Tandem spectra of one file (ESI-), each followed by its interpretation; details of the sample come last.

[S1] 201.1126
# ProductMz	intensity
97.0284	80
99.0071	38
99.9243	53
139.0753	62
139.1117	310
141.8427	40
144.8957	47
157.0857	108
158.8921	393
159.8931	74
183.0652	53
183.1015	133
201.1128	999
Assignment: Tentative composition C10H17O4-. A better scan would help confirm this. The spectrum may be mixed. RT 20.6 min. Collision energy 25.

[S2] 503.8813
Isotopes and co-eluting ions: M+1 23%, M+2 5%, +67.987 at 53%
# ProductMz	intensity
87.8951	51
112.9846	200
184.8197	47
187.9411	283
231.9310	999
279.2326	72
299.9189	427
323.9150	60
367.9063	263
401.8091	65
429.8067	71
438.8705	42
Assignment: Reads as inorganic or metal-containing ion. (p = 0.80). RT 20.5 min. Collision energy 25.

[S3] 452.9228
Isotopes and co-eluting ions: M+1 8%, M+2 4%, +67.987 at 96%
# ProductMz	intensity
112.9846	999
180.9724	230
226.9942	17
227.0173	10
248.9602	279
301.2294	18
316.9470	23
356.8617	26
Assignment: Reads as inorganic or metal-containing ion. (p = 0.80). RT 20.6 min. Collision energy 25.

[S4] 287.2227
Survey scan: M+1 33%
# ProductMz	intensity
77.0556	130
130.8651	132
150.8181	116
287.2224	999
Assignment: Tentative composition C16H31O4-. RT 20.5 min. Collision energy 25.

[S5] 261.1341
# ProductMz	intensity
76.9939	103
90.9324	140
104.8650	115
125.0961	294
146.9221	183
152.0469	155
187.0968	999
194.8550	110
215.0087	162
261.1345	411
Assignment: Tentative composition C12H21O6-. (p = 0.85) The spectrum may be mixed. RT 20.6 min. Collision energy 25.
Assigned peaks: m/z 261.1345 precursor; m/z 187.0968 C9H15O4- (loss of C3H6O2); m/z 125.0961 C8H13O-

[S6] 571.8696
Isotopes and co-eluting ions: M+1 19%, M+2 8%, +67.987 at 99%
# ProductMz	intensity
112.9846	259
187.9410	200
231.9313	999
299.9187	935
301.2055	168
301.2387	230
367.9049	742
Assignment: Reads as inorganic or metal-containing ion. (p = 0.80). RT 20.6 min. Collision energy 25.

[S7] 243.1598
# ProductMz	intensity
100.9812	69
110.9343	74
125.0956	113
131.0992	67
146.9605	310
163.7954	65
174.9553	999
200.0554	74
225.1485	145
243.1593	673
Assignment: Tentative composition C13H23O4-. The spectrum may be mixed. RT 20.6 min. Collision energy 25.

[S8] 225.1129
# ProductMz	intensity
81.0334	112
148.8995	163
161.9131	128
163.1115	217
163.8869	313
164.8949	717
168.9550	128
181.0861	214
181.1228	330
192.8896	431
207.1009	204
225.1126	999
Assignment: Mass differences fit CO2 to 181.1228. The spectrum may be mixed. RT 20.5 min. Collision energy 25.

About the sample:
Acquired on: Thermo Q Exactive Plus Orbitrap
Method: negative mode, reversed phase C18
Run type: pooled QC
Run details: material: Liver; chromatography: Reversed phase; ACQUITY UPLC CSH C18 (100 x 2.1mm,1.7um)
Project: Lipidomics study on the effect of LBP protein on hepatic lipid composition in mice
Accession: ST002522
